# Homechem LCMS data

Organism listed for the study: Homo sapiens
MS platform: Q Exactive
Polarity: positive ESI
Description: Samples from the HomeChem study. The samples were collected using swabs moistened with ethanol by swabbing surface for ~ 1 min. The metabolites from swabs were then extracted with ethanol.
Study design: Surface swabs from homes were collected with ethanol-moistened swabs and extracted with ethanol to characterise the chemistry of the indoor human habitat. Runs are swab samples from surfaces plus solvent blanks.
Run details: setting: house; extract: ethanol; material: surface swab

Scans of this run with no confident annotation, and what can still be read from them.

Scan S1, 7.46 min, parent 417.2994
81.070:7[C6H9+] 83.086:17[C6H11+] 85.101:15[C6H13+] 93.070:4[C7H9+] 95.086:7[C7H11+] 105.070:3 107.086:4[C8H11+] 109.101:6[C8H13+] 119.086:4 121.101:5 123.117:4 125.133:5[C9H17+] 133.101:5[C10H13+] 135.117:5[C10H15+] 145.102:5[C11H13+] 149.024:100[C8H5O3+] 149.096:4 159.118:4[C12H15+] 167.034:3 191.180:3
Interpretation: C26H41O4+; most likely C26H40O4 as [M+H]+. No structure assigned. A better scan would help confirm this.

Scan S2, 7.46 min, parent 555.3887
79.055:4 81.034:7[C5H5O+] 81.070:9[C6H9+] 83.049:27[C5H7O+] 83.086:14[C6H11+] 85.101:4[C6H13+] 93.034:8[C6H5O+] 93.070:3 95.049:3 95.086:10[C7H11+] 97.101:30[C7H13+] 107.086:9[C8H11+] 109.101:7[C8H13+] 111.044:100[C6H7O2+] 125.096:31 135.081:3 153.091:4 171.102:3 189.113:21[C9H17O4+] 209.117:3 263.128:5[C15H19O4+] 299.149:7[C15H23O6+] 537.378:6[C31H53O7+]
Interpretation: Tentative composition C31H55O8+. This ion alone may not settle the call.

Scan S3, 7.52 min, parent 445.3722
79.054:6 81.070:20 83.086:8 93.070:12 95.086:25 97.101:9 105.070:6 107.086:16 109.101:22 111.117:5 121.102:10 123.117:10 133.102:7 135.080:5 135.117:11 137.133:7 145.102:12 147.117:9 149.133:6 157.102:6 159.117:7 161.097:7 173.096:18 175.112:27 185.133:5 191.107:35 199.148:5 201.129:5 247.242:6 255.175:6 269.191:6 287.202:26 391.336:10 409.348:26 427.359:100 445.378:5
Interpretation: By mass alone: 159.117 C12H15+, 157.102 C12H13+, 149.133 C11H17+, 147.117 C11H15+, 145.102 C11H13+, 137.133 C10H17+, 135.117 C10H15+, 133.102 C10H13+, 123.117 C9H15+, 111.117 C8H15+, 109.101 C8H13+, 107.086 C8H11+, 105.070 C8H9+, 97.101 C7H13+, 95.086 C7H11+, 93.070 C7H9+, 83.086 C6H11+, 81.070 C6H9+, 79.054 C6H7+. No confident formula. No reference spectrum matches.

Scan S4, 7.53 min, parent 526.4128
79.055:11[C6H7+] 81.070:32[C6H9+] 83.049:12[C5H7O+] 83.086:18[C6H11+] 85.065:35[C5H9O+] 93.070:19[C7H9+] 95.086:47[C7H11+] 97.101:23[C7H13+] 99.044:100[C5H7O2+] 101.060:34[C5H9O2+] 105.070:23[C8H9+] 107.086:16[C8H11+] 109.101:29[C8H13+] 111.117:10[C8H15+] 113.060:24[C6H9O2+] 119.086:15[C9H11+] 121.101:19 123.117:16[C9H15+] 129.054:20[C6H9O3+] 133.102:50[C10H13+] 135.117:14[C10H15+] 139.112:17[C9H15O+] 147.117:35[C11H15+] 149.097:13[C10H13O+] 149.133:11[C11H17+] 151.112:17[C10H15O+] 157.102:21[C12H13+] 157.123:55[C9H17O2+] 165.128:20[C11H17O+] 175.112:45[C12H15O+] 193.123:62[C12H17O2+] 211.133:41[C12H19O3+] 245.227:13[C18H29+] 263.238:18[C18H31O+] 281.248:15[C18H33O2+] 299.258:34[C18H35O3+]
Interpretation: C30H56NO6+; most likely C30H52O6 as [M+NH4]+. No structure assigned.

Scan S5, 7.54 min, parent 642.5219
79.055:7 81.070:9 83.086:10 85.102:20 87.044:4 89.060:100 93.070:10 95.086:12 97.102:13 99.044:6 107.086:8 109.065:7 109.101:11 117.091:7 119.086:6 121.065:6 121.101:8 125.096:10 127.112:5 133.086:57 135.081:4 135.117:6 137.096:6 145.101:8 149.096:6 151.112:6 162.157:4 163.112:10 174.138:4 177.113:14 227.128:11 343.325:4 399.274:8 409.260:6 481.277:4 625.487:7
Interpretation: By mass alone: 163.112 C11H15O+, 145.101 C11H13+, 135.117 C10H15+, 133.086 C6H13O3+, 121.065 C8H9O+, 119.086 C9H11+, 109.101 C8H13+, 107.086 C8H11+, 99.044 C5H7O2+, 97.102 C7H13+, 95.086 C7H11+, 93.070 C7H9+, 89.060 C4H9O2+, 85.102 C6H13+, 83.086 C6H11+, 81.070 C6H9+, 79.055 C6H7+. No confident formula. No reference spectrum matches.

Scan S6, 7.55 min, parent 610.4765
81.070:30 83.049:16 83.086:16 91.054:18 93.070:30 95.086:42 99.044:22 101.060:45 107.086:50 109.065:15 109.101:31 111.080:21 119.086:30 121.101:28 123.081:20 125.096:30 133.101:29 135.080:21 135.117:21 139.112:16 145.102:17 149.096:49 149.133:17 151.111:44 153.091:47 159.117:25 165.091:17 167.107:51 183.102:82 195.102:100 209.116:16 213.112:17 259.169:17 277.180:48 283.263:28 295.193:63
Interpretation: By mass alone: 159.117 C12H15+, 149.133 C11H17+, 145.102 C11H13+, 139.112 C9H15O+, 135.117 C10H15+, 133.101 C10H13+, 123.081 C8H11O+, 119.086 C9H11+, 109.101 C8H13+, 109.065 C7H9O+, 107.086 C8H11+, 101.060 C5H9O2+, 99.044 C5H7O2+, 95.086 C7H11+, 93.070 C7H9+, 91.054 C7H7+, 83.086 C6H11+, 83.049 C5H7O+, 81.070 C6H9+. No confident formula. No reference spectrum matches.

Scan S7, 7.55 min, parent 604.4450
79.055:4[C6H7+] 81.034:25[C5H5O+] 81.070:17[C6H9+] 83.049:26[C5H7O+] 83.086:7[C6H11+] 85.102:7[C6H13+] 93.034:4[C6H5O+] 93.070:9[C7H9+] 95.049:8[C6H7O+] 95.086:18[C7H11+] 97.065:3 97.101:14[C7H13+] 107.086:4[C8H11+] 109.101:9[C8H13+] 111.044:100[C6H7O2+] 111.117:3 121.101:22 123.117:5[C9H15+] 125.096:7 129.055:22[C6H9O3+] 139.112:28[C9H15O+] 149.097:4[C10H13O+] 167.107:3 185.118:3 189.112:7[C9H17O4+] 203.128:32[C10H19O4+] 239.237:3 257.139:3 277.144:4 299.148:6[C15H23O6+] 313.165:44[C16H25O6+] 331.176:6[C16H27O7+] 385.296:11[C22H41O5+] 551.396:14[C32H55O7+] 569.406:24[C32H57O8+] 604.453:32
Interpretation: C32H62NO9+; most likely C32H58O9 as [M+NH4]+. No structure assigned.

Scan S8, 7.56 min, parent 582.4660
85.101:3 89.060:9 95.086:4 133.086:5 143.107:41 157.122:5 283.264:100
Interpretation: By mass alone: 143.107 C8H15O2+, 89.060 C4H9O2+. Formula candidates: C34H65NO4P+ (score 0.26, explains 100%). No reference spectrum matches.

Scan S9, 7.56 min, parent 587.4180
79.055:6[C6H7+] 81.034:13[C5H5O+] 81.070:16[C6H9+] 83.050:26[C5H7O+] 83.086:9[C6H11+] 85.102:5[C6H13+] 93.034:3[C6H5O+] 93.070:10[C7H9+] 95.050:4[C6H7O+] 95.086:14[C7H11+] 97.065:6[C6H9O+] 97.102:15[C7H13+] 107.086:6[C8H11+] 109.102:8[C8H13+] 111.044:76[C6H7O2+] 111.118:3[C8H15+] 121.101:17 123.081:3[C8H11O+] 123.118:3[C9H15+] 125.097:8 129.055:12[C6H9O3+] 131.086:3 139.112:15[C9H15O+] 147.117:3[C11H15+] 149.097:5[C10H13O+] 189.113:4[C9H17O4+] 203.128:19[C10H19O4+] 239.240:3 289.179:3 313.164:18[C16H25O6+] 317.174:19 331.180:3 385.297:4[C22H41O5+] 551.401:5 569.407:7[C32H57O8+] 587.414:100[precursor]
Interpretation: C32H59O9+; most likely C32H58O9 as [M+H]+. No structure assigned.

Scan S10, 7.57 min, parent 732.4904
79.055:6[C6H7+] 81.034:7[C5H5O+] 81.070:8[C6H9+] 83.050:10[C5H7O+] 83.086:21[C6H11+] 85.101:3 93.070:4 95.049:9[C6H7O+] 95.086:10[C7H11+] 97.101:15[C7H13+] 107.086:3 109.102:8[C8H13+] 111.044:100[C6H7O2+] 111.081:9[C7H11O+] 125.060:7[C7H9O2+] 125.096:19 137.023:3 139.076:8[C8H11O2+] 143.070:15[C7H11O3+] 157.086:6[C8H13O3+] 161.081:3 171.102:4[C9H15O3+] 175.097:18[C8H15O4+] 189.112:14[C9H17O4+] 227.129:4 271.117:4 285.133:6[C14H21O6+] 299.150:7[C15H23O6+] 441.212:23 527.356:4 537.381:5[C31H53O7+] 541.371:3 555.388:5[C31H55O8+] 679.444:10[C38H63O10+] 697.456:5[C38H65O11+] 732.492:7[precursor]
Interpretation: C38H70NO12+; most likely C38H66O12 as [M+NH4]+. No structure assigned.

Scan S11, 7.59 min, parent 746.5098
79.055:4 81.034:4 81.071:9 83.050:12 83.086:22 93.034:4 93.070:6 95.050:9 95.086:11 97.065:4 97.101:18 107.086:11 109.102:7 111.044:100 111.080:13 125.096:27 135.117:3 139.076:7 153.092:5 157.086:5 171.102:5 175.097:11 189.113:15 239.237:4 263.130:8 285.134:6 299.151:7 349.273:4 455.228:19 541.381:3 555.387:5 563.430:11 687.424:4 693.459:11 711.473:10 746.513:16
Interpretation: By mass alone: 157.086 C8H13O3+, 111.044 C6H7O2+, 109.102 C8H13+, 107.086 C8H11+, 97.101 C7H13+, 95.086 C7H11+, 95.050 C6H7O+, 93.070 C7H9+, 83.086 C6H11+, 83.050 C5H7O+, 81.071 C6H9+. No confident formula. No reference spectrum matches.

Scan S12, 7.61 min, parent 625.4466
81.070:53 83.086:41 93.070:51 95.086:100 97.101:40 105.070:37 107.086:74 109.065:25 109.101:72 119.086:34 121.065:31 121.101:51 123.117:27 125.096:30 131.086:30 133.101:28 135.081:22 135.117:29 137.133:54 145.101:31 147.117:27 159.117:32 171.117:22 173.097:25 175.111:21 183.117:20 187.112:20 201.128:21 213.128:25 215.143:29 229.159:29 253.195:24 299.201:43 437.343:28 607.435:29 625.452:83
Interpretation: Neutral losses: H2O to 607.435. Formula candidates: C39H61O6+ (score 0.87, explains 100%). Top candidate: [M+H]+ of C39H60O6. Assuming C39H61O6+: main product ions: 607.435 C39H59O5+, 437.343 C30H45O2+, 299.201 C20H27O2+, 253.195 C19H25+, 229.159 C16H21O+, 215.143 C15H19O+, 213.128 C15H17O+, 201.128 C14H17O+, 187.112 C13H15O+, 183.117 C14H15+, 175.111 C12H15O+, 173.097 C12H13O+, 171.117 C13H15+, 159.117 C12H15+, 147.117 C11H15+, 145.101 C11H13+, 137.133 C10H17+, 135.117 C10H15+, 133.101 C10H13+, 131.086 C10H11+, 123.117 C9H15+, 121.065 C8H9O+, 119.086 C9H11+, 109.101 C8H13+, 109.065 C7H9O+, 107.086 C8H11+, 105.070 C8H9+, 97.101 C7H13+, 95.086 C7H11+, 93.070 C7H9+, 83.086 C6H11+, 81.070 C6H9+. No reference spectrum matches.

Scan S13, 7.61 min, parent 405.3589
79.054:5[C6H7+] 81.070:17[C6H9+] 83.086:12[C6H11+] 85.101:100[C6H13+] 87.081:30[C5H11O+] 89.060:21 93.070:8[C7H9+] 95.086:21[C7H11+] 97.101:21[C7H13+] 99.117:9[C7H15+] 103.076:30[C5H11O2+] 105.070:9[C8H9+] 107.086:14[C8H11+] 109.065:6[C7H9O+] 109.101:18[C8H13+] 111.117:12[C8H15+] 119.086:6[C9H11+] 121.101:15 123.117:10[C9H15+] 133.086:5 133.101:10[C10H13+] 135.117:10[C10H15+] 137.073:5 137.132:7[C10H17+] 149.024:6 159.118:6[C12H15+] 161.132:5[C12H17+] 169.195:5[C12H25+] 195.123:7[C8H19O5+] 199.148:5 251.047:15 271.264:17[C17H35O2+] 387.268:7 387.327:10
Interpretation: C23H49O5+; most likely C23H48O5 as [M+H]+. No structure assigned. Likely class: Organooxygen compounds.
Ranked candidates for C23H48O5 [M+H]+: 0.17 CCCCCCCCCCCCOCCOCC(C)OCC(C)OCC(C)O (in silico); 0.83 something else

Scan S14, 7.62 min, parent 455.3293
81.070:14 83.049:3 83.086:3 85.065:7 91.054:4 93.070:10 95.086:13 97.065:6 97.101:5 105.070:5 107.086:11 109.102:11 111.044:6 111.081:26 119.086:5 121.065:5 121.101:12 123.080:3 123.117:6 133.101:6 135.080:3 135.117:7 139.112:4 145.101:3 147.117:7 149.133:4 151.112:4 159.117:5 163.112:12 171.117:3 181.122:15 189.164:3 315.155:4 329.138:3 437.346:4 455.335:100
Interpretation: By mass alone: 171.117 C13H15+, 163.112 C11H15O+, 159.117 C12H15+, 149.133 C11H17+, 147.117 C11H15+, 145.101 C11H13+, 139.112 C9H15O+, 135.117 C10H15+, 133.101 C10H13+, 123.117 C9H15+, 121.065 C8H9O+, 119.086 C9H11+, 111.081 C7H11O+, 109.102 C8H13+, 107.086 C8H11+, 105.070 C8H9+, 97.101 C7H13+, 97.065 C6H9O+, 95.086 C7H11+, 93.070 C7H9+, 91.054 C7H7+, 85.065 C5H9O+, 83.086 C6H11+, 83.049 C5H7O+, 81.070 C6H9+. Formula candidates: C26H48O4P+ (score 0.27, explains 100%); C28H43N2O3+ (score 0.17, explains 100%). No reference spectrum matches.

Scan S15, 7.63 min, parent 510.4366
81.070:10[C6H9+] 83.086:6[C6H11+] 85.102:19[C6H13+] 87.044:4 89.060:100 93.070:6[C7H9+] 94.073:4 95.085:9[C7H11+] 97.101:5[C7H13+] 101.060:9[C5H9O2+] 105.070:3 107.086:6[C8H11+] 109.101:7[C8H13+] 111.081:4[C7H11O+] 111.118:3 121.101:4 125.132:3 133.086:40 143.108:3 149.133:4[C11H17+] 159.118:4 177.113:10 193.186:4 196.099:3 221.137:3 283.175:13[C12H27O7+] 299.295:3 491.994:3 493.412:12[C27H57O7+]
Interpretation: [M+NH4]+ of C27H56O7; a weak lead is CCCCCCCCCCCCCCCOCCOCCOCCOCCOCCOCCO or something close to it. Likely class: Organooxygen compounds.
Ranked candidates for C27H56O7 [M+NH4]+: 0.50 CCCCCCCCCCCCCCCOCCOCCOCCOCCOCCOCCO; 0.50 something else

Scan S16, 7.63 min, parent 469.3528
79.055:6[C6H7+] 81.070:33[C6H9+] 83.086:100[C6H11+] 85.101:17[C6H13+] 90.040:5 93.070:13[C7H9+] 95.049:8[C6H7O+] 95.086:53[C7H11+] 97.065:8[C6H9O+] 97.101:16[C7H13+] 105.070:6[C8H9+] 107.086:16[C8H11+] 109.065:8[C7H9O+] 109.101:34[C8H13+] 111.044:7[C6H7O2+] 111.081:42[C7H11O+] 119.085:7[C9H11+] 121.101:14 123.117:13[C9H15+] 127.112:9[C8H15O+] 135.081:7 135.117:10[C10H15+] 137.132:5[C10H17+] 147.117:7[C11H15+] 149.133:8[C11H17+] 157.086:21[C8H13O3+] 157.099:6 159.117:6[C12H15+] 161.132:6[C12H17+] 175.097:37[C8H15O4+] 195.101:8[C11H15O3+] 213.112:10[C11H17O4+] 436.225:5 469.355:98[precursor]
Interpretation: Tentative composition C27H49O6+.
